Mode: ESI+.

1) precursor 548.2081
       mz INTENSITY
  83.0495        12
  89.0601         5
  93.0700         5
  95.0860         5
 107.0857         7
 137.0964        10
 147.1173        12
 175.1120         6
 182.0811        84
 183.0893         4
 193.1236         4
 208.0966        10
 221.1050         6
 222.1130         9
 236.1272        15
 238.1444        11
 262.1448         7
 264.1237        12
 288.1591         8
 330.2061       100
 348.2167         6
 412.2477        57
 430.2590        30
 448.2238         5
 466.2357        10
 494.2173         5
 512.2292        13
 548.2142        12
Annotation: Small ions: 147.1173 C11H15+, 137.0964 C9H13O+, 107.0857 C8H11+, 83.0495 C5H7O+. No confident formula. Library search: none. It comes off at 6.5 min.

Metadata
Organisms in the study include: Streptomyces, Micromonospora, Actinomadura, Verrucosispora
MS platform: Q Exactive
Preparation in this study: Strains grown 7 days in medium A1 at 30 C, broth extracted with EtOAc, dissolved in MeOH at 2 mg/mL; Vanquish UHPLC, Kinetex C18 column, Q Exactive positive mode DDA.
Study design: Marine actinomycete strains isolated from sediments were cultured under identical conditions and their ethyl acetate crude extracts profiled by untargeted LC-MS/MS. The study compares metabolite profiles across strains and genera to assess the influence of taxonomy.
Sample metadata: medium: medium A1; strain: PTE-061; method: Q Exactive, C18, positive mode; time: 7 days; extract: ethyl acetate; material: bacterial culture crude extract
Title: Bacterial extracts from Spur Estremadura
